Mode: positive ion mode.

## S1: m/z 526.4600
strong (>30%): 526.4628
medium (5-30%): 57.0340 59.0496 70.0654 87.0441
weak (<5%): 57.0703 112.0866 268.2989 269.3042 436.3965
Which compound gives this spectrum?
Formula candidates: C35H60NO2+, score 0.82. The first would be C35H59NO2 as [M+H]+. Assuming C35H60NO2+: main product ions: 436.3965 C31H50N+, 268.2989 C18H38N+, 87.0441 C4H7O2+, 70.0654 C4H8N+, 59.0496 C3H7O+, 57.0703 C4H9+, 57.0340 C3H5O+. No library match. Elutes at 7.3 min.

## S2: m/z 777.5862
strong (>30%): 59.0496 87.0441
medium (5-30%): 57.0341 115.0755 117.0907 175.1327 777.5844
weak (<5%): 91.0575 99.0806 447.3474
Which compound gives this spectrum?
Low-mass fragments fit 87.0441 C4H7O2+, 59.0496 C3H7O+, 57.0341 C3H5O+. No confident formula. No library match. Elutes at 7.4 min.

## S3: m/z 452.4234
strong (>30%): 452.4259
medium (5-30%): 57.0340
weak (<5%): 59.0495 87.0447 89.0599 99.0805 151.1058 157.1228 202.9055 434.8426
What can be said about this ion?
Low-mass fragments fit 157.1228 C9H17O2+, 89.0599 C4H9O2+, 87.0447 C4H7O2+, 59.0495 C3H7O+, 57.0340 C3H5O+. No confident formula. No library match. Elutes at 7.5 min.

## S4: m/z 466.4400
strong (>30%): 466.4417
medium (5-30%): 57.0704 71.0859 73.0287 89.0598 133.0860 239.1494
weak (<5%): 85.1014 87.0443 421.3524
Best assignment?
Low-mass fragments fit 89.0598 C4H9O2+, 87.0443 C4H7O2+, 85.1014 C6H13+, 73.0287 C3H5O2+, 71.0859 C5H11+, 57.0704 C4H9+. No confident formula. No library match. Elutes at 7.6 min.

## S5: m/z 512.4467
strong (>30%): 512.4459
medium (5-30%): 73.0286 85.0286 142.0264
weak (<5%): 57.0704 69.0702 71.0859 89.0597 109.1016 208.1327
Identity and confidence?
Low-mass fragments fit 109.1016 C8H13+, 89.0597 C4H9O2+, 85.0286 C4H5O2+, 73.0286 C3H5O2+, 71.0859 C5H11+, 69.0702 C5H9+, 57.0704 C4H9+. No confident formula. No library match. Elutes at 7.7 min.

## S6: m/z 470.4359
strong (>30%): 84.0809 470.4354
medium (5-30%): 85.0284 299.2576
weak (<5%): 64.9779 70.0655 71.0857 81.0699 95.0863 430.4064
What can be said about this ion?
Formula candidates: C32H56NO+, score 0.82. The first would be C32H55NO as [M+H]+. Assuming C32H56NO+: peaks explained: 84.0809 C5H10N+, 70.0655 C4H8N+. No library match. Elutes at 7.7 min.

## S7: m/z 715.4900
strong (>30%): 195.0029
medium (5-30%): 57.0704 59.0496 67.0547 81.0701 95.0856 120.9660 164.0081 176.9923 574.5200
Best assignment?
Tentative composition C37H73NaO9P+. Likely class: Glycerophospholipids. Confidence 0.58. Elutes at 7.7 min.
Fragment ions: 57.0704 = C4H9+ | 59.0496 = C3H7O+ | 67.0547 = C5H7+ | 81.0701 = C6H9+ | 95.0856 = C7H11+ | 176.9923 = C3H7NaO5P+ | 195.0029 = C3H9NaO6P+

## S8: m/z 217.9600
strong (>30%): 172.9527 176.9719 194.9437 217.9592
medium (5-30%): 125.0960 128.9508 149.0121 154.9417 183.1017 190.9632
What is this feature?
Likely inorganic or metal-containing ion. Confidence 0.80. Elutes at 8.2 min.

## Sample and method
Acquired on: Q Exactive
Method: C18 positive ESI, Q Exactive
Run type: blank
Project: Amerindians UrbanizationGradient
Keywords: feces, urine, skin, urban
Accession: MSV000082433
